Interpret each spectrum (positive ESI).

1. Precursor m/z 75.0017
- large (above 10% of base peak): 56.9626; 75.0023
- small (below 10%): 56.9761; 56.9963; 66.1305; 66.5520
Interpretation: Likely inorganic or metal-containing ion. This scan alone may not settle the call. Observed at 23.0 min.

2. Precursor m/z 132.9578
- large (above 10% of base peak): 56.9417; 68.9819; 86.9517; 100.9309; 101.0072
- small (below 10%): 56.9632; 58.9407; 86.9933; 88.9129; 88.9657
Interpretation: Likely inorganic or metal-containing ion. Observed at 23.0 min.

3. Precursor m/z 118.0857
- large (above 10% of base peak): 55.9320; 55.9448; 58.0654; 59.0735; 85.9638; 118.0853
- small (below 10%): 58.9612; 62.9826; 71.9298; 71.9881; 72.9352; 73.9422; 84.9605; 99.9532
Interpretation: Best ion formula, uncertain: C5H12NO2+. Observed at 23.4 min.

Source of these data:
Species: Mus musculus
Acquired on: 6545 Q-TOF LC/MS
Treatment: LPS-induced ARDS, no EV
Health: ARDS model
Extract: chloroform-methanol-water (1:3:1)
Latitude and longitude as deposited: 40.00 N, 83.02 W
Material: bronchoalveolar lavage fluid
Project: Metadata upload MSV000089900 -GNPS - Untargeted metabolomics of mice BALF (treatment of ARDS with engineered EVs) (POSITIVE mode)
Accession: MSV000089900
